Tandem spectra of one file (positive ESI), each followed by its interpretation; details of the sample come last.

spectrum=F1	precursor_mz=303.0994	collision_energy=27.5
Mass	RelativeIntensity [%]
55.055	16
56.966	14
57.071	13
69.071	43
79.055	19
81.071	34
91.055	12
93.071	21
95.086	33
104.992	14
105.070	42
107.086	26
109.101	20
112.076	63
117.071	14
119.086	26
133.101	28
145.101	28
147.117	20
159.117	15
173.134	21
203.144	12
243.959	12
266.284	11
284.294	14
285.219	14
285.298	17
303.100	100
Best ion formula, uncertain: C15H20KO4+. Confidence 0.59.
Assigned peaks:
303.100: C15H20KO4+ (precursor)
159.117: C12H15+
147.117: C11H15+
145.101: C11H13+
133.101: C10H13+
119.086: C9H11+
117.071: C9H9+
109.101: C8H13+
107.086: C8H11+
105.070: C8H9+
95.086: C7H11+
93.071: C7H9+
91.055: C7H7+
81.071: C6H9+
79.055: C6H7+
69.071: C5H9+
57.071: C4H9+
55.055: C4H7+

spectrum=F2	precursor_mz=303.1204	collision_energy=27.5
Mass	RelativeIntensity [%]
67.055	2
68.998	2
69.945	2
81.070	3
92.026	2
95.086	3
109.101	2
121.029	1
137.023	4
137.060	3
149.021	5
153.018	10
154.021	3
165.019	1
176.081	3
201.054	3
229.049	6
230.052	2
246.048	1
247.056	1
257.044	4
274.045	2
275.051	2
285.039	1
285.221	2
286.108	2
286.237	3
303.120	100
By mass alone: 137.060 C8H9O2+, 109.101 C8H13+, 95.086 C7H11+, 81.070 C6H9+. No confident formula. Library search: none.

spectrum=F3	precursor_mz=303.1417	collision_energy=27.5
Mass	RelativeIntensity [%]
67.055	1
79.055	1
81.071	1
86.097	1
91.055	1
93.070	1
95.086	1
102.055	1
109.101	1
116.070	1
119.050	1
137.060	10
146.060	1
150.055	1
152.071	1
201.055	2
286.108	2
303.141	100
By mass alone: 152.071 C8H10NO2+, 150.055 C8H8NO2+, 137.060 C8H9O2+, 116.070 C5H10NO2+, 109.101 C8H13+, 102.055 C4H8NO2+, 95.086 C7H11+, 93.070 C7H9+, 91.055 C7H7+. Ranked ion formulas (unconfirmed): C18H23O2S+ (score 0.17, explains 41%). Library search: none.

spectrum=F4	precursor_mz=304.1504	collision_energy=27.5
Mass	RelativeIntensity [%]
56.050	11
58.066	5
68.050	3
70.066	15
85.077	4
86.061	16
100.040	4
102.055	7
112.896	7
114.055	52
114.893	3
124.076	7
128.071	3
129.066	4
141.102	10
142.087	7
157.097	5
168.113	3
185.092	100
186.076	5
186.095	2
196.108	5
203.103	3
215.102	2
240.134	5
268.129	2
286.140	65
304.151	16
Likely Nicotianamine, NC(CCNC(CCN1CCC1C(=O)O)C(=O)O)C(=O)O (C12H21N3O6, [M+H]+). Class: Carboxylic acids and derivatives. Confidence 0.74.
Assigned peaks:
304.151: C12H22N3O6+ (precursor)
286.140: C12H20N3O5+
240.134: C11H18N3O3+
196.108: C9H14N3O2+
186.076: C8H12NO4+ from *C(CCN1CCC1C(=O)O)C(=O)O
185.092: C8H13N2O3+
157.097: C7H13N2O2+
142.087: C7H12NO2+
141.102: C7H13N2O+
124.076: C7H10NO+
114.055: C5H8NO2+ from *CN1CCC1C(=O)O
102.055: C4H8NO2+
100.040: C4H6NO2+
86.061: C4H8NO+
85.077: C4H9N2+
70.066: C4H8N+
58.066: C3H8N+
56.050: C3H6N+
Chance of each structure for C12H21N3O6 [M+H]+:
Nicotianamine, NC(CCNC(CCN1CCC1C(=O)O)C(=O)O)C(=O)O (0.74)
not listed (0.26)

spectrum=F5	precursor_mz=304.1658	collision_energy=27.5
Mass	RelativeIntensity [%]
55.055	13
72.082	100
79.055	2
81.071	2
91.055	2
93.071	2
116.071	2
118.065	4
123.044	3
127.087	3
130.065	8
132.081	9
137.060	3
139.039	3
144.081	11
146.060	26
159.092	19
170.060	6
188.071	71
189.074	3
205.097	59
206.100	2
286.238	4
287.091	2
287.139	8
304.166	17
[M+H]+ of C16H21N3O3; probably Val-trp, CC(C)C(N)C(=O)NC(Cc1c[nH]c2ccccc12)C(=O)O or a near isomer. Class: Carboxylic acids and derivatives. Confidence 0.86.
Assigned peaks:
304.166: C16H22N3O3+ (precursor)
287.139: C16H19N2O3+
205.097: C11H13N2O2+
188.071: C11H10NO2+
170.060: C11H8NO+
159.092: C10H11N2+
146.060: C9H8NO+
144.081: C10H10N+
132.081: C9H10N+
130.065: C9H8N+
72.082: C4H10N+
55.055: C4H7+
Chance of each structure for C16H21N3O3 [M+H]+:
Val-trp, CC(C)C(N)C(=O)NC(Cc1c[nH]c2ccccc12)C(=O)O (0.86)
not listed (0.14)

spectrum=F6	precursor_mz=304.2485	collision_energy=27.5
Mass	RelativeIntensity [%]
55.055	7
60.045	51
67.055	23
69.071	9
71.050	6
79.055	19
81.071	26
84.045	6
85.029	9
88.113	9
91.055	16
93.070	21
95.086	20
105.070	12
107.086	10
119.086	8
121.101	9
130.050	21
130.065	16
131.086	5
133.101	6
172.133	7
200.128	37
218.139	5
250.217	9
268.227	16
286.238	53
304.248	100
Best ion formula, uncertain: C16H34NO4+. Confidence 0.71.
Assigned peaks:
304.248: C16H34NO4+ (precursor)
286.238: C16H32NO3+
268.227: C16H30NO2+
250.217: C16H28NO+
218.139: C10H20NO4+
172.133: C9H18NO2+
133.101: C10H13+
131.086: C10H11+
130.050: C5H8NO3+
121.101: C9H13+
119.086: C9H11+
107.086: C8H11+
105.070: C8H9+
95.086: C7H11+
93.070: C7H9+
91.055: C7H7+
88.113: C5H14N+
85.029: C4H5O2+
84.045: C4H6NO+
81.071: C6H9+
79.055: C6H7+
71.050: C4H7O+
69.071: C5H9+
67.055: C5H7+
60.045: C2H6NO+
55.055: C4H7+

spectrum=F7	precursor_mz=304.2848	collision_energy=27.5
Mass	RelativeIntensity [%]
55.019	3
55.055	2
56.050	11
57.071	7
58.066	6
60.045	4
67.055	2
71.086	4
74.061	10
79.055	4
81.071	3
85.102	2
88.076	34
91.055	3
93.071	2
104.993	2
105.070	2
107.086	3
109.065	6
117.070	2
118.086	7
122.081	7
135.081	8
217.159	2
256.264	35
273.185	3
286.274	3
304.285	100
Tentatively N,N-bis(2-hydroxyethyl)tridecan-1-amine oxide, CCCCCCCCCCCCC[N+]([O-])(CCO)CCO or a related isomer (C17H37NO3, [M+H]+). Confidence 0.58.
Assigned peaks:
304.285: C17H38NO3+ (precursor)
286.274: C17H36NO2+
256.264: C16H34NO+
122.081: C4H12NO3+
118.086: C5H12NO2+
109.065: C7H9O+
107.086: C8H11+
105.070: C8H9+
93.071: C7H9+
91.055: C7H7+
88.076: C4H10NO+
85.102: C6H13+
81.071: C6H9+
79.055: C6H7+
74.061: C3H8NO+
71.086: C5H11+
67.055: C5H7+
60.045: C2H6NO+
58.066: C3H8N+
57.071: C4H9+
56.050: C3H6N+
55.055: C4H7+
55.019: C3H3O+
Chance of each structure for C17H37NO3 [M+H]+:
N,N-bis(2-hydroxyethyl)tridecan-1-amine oxide, CCCCCCCCCCCCC[N+]([O-])(CCO)CCO (0.58)
not listed (0.42)

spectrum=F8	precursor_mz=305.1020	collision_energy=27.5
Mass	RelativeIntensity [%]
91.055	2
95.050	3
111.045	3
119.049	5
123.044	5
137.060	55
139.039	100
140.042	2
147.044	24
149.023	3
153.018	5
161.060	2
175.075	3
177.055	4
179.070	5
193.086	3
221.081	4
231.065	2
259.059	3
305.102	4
[M+H]+ of C16H16O6; best candidate, uncertain: Symplocosidin, COc1cc(C2Oc3cc(O)cc(O)c3CC2O)ccc1O. Class: Flavonoids. Confidence 0.56.
Assigned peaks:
305.102: C16H17O6+ (precursor)
221.081: C12H13O4+
179.070: C10H11O3+
153.018: C7H5O4+
147.044: C9H7O2+
139.039: C7H7O3+
137.060: C8H9O2+
123.044: C7H7O2+
119.049: C8H7O+
Chance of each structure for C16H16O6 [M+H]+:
Symplocosidin, COc1cc(C2Oc3cc(O)cc(O)c3CC2O)ccc1O (0.56)
4'-O-Methylcatechin, COc1ccc(C2Oc3cc(O)cc(O)c3CC2O)cc1O (0.10)
not listed (0.34)

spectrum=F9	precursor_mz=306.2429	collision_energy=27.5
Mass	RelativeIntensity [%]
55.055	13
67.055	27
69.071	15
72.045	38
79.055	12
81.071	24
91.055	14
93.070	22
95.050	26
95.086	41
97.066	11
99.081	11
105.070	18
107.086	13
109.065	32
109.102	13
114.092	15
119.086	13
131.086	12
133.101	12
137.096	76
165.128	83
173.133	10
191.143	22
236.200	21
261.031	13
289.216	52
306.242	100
Best ion formula, uncertain: C19H32NO2+. Confidence 0.90.
Assigned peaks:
306.242: C19H32NO2+ (precursor)
289.216: C19H29O2+
191.143: C13H19O+
173.133: C13H17+
165.128: C11H17O+
137.096: C9H13O+
133.101: C10H13+
131.086: C10H11+
119.086: C9H11+
114.092: C6H12NO+
109.102: C8H13+
109.065: C7H9O+
107.086: C8H11+
105.070: C8H9+
99.081: C6H11O+
97.066: C6H9O+
95.086: C7H11+
95.050: C6H7O+
93.070: C7H9+
91.055: C7H7+
81.071: C6H9+
79.055: C6H7+
72.045: C3H6NO+
69.071: C5H9+
67.055: C5H7+
55.055: C4H7+

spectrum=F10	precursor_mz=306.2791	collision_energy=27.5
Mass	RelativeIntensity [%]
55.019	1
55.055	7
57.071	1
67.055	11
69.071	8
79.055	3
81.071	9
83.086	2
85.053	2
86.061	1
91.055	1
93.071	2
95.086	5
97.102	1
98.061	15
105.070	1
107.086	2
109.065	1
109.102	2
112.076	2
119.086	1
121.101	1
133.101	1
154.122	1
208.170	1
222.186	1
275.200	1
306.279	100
Likely formula C20H35NO ([M+H]+, ion C20H36NO+). Confidence 0.73.
Assigned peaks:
306.279: C20H36NO+ (precursor)
222.186: C14H24NO+
208.170: C13H22NO+
154.122: C9H16NO+
133.101: C10H13+
121.101: C9H13+
119.086: C9H11+
112.076: C6H10NO+
109.102: C8H13+
109.065: C7H9O+
107.086: C8H11+
105.070: C8H9+
98.061: C5H8NO+
97.102: C7H13+
95.086: C7H11+
93.071: C7H9+
91.055: C7H7+
86.061: C4H8NO+
83.086: C6H11+
81.071: C6H9+
79.055: C6H7+
69.071: C5H9+
67.055: C5H7+
57.071: C4H9+
55.055: C4H7+
55.019: C3H3O+
Chance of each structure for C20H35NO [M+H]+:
2-[(8Z,11Z)-heptadeca-8,11-dienyl]-4,5-dihydro-1,3-oxazole, CCCCCC=CCC=CCCCCCCCC1=NCCO1 (0.49)
not listed (0.51)

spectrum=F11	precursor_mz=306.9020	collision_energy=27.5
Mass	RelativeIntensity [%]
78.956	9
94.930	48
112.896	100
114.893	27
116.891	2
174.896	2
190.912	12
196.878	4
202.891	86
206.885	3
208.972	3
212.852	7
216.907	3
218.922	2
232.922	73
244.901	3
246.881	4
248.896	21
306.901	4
Likely inorganic or metal-containing ion. Confidence 0.65.

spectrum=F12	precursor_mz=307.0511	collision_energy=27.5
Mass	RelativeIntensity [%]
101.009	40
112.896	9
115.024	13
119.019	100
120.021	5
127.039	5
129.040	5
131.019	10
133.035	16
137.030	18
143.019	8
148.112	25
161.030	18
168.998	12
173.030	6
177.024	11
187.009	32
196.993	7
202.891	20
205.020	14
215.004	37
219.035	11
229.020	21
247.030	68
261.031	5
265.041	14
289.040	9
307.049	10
Mass differences fit C2H2O to 265.041, C2H4O2 to 247.030. No confident formula. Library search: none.

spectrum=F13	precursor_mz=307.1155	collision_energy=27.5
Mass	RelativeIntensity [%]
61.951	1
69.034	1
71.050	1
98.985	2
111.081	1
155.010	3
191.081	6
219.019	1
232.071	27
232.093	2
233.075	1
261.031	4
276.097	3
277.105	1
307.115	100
Best ion formula, uncertain: C14H20NaO6+. Confidence 0.82.
Assigned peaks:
307.115: C14H20NaO6+ (precursor)
277.105: C13H18NaO5+
232.071: C11H13NaO4+•
111.081: C7H11O+
71.050: C4H7O+
69.034: C4H5O+

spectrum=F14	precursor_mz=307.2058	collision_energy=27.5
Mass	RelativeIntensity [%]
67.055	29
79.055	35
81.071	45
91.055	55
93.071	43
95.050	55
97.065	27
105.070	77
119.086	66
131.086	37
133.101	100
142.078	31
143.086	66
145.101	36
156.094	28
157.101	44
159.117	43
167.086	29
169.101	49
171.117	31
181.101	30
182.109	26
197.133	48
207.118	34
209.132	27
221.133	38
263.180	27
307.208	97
Best ion formula, uncertain: C22H27O+. Confidence 0.81.
Assigned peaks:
307.208: C22H27O+ (precursor)
263.180: C20H23+
221.133: C17H17+
209.132: C16H17+
207.118: C16H15+
197.133: C15H17+
182.109: C14H14+•
181.101: C14H13+
171.117: C13H15+
169.101: C13H13+
167.086: C13H11+
159.117: C12H15+
157.101: C12H13+
156.094: C12H12+•
145.101: C11H13+
143.086: C11H11+
142.078: C11H10+•
133.101: C10H13+
131.086: C10H11+
119.086: C9H11+
105.070: C8H9+
97.065: C6H9O+
95.050: C6H7O+
93.071: C7H9+
91.055: C7H7+
81.071: C6H9+
79.055: C6H7+
67.055: C5H7+

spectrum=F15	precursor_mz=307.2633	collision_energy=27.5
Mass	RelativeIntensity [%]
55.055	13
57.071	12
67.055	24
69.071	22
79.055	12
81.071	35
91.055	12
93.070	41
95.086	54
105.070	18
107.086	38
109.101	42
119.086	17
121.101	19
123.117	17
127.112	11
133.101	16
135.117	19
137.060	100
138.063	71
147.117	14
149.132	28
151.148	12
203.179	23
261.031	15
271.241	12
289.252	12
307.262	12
Likely formula C20H34O2 ([M+H]+, ion C20H35O2+). Confidence 0.77.
Assigned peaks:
307.262: C20H35O2+ (precursor)
289.252: C20H33O+
203.179: C15H23+
151.148: C11H19+
149.132: C11H17+
147.117: C11H15+
137.060: C8H9O2+
135.117: C10H15+
133.101: C10H13+
127.112: C8H15O+
123.117: C9H15+
121.101: C9H13+
119.086: C9H11+
109.101: C8H13+
107.086: C8H11+
105.070: C8H9+
95.086: C7H11+
93.070: C7H9+
91.055: C7H7+
81.071: C6H9+
79.055: C6H7+
69.071: C5H9+
67.055: C5H7+
57.071: C4H9+
55.055: C4H7+

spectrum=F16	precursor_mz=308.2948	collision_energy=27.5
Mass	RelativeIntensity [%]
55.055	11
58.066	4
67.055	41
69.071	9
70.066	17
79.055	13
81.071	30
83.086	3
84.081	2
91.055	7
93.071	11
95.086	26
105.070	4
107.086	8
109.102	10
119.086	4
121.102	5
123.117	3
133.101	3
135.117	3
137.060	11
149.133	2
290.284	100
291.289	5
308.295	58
A weak lead: SPB 20:3;O, C20H37NO, [M+H]+. Confidence 0.51.
Assigned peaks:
308.295: C20H38NO+ (precursor)
290.284: C20H36N+
121.102: C9H13+
119.086: C9H11+
109.102: C8H13+
107.086: C8H11+
95.086: C7H11+
93.071: C7H9+
91.055: C7H7+
81.071: C6H9+
79.055: C6H7+
70.066: C4H8N+
69.071: C5H9+
67.055: C5H7+
55.055: C4H7+

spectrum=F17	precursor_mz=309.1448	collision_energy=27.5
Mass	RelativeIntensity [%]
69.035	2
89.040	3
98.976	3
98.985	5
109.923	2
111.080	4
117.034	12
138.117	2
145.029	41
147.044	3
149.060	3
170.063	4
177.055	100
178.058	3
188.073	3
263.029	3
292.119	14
Likely formula C15H20N2O5 ([M+H]+, ion C15H21N2O5+). Confidence 0.87.
Assigned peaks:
292.119: C15H18NO5+
177.055: C10H9O3+
145.029: C9H5O2+
117.034: C8H5O+
Chance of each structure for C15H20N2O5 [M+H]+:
COc1cc(C=CC(=O)NC(CCCN)C(=O)O)ccc1O (in silico) (0.06)
COc1cc(C=CC(=O)NCCCC(N)C(=O)O)ccc1O (in silico) (0.04)
not listed (0.90)

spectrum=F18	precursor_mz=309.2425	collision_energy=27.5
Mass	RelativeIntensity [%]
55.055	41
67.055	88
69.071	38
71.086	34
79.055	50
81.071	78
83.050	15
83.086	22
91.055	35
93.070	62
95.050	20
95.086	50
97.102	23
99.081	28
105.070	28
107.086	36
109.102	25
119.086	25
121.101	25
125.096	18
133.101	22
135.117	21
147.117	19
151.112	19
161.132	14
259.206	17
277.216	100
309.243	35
A weak lead: FA 18:3;O methyl ester, C19H32O3, [M+H]+. Confidence 0.64.
Assigned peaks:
309.243: C19H33O3+ (precursor)
277.216: C18H29O2+
259.206: C18H27O+
161.132: C12H17+
151.112: C10H15O+
147.117: C11H15+
135.117: C10H15+
133.101: C10H13+
125.096: C8H13O+
121.101: C9H13+
119.086: C9H11+
109.102: C8H13+
107.086: C8H11+
105.070: C8H9+
99.081: C6H11O+
97.102: C7H13+
95.086: C7H11+
95.050: C6H7O+
93.070: C7H9+
91.055: C7H7+
83.086: C6H11+
83.050: C5H7O+
81.071: C6H9+
79.055: C6H7+
71.086: C5H11+
69.071: C5H9+
67.055: C5H7+
55.055: C4H7+

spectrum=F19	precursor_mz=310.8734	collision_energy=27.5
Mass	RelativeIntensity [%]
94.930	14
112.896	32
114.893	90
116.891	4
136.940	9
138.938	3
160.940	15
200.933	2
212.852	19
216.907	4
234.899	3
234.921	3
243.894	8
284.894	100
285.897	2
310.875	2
Likely inorganic or metal-containing ion. Confidence 0.65.

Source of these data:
Source given for the study: Sagittaria trifolia
MS platform: Q Exactive
Title: Reference metabolome of Sagittaria trifolia, several tissues, redundant spectra removed
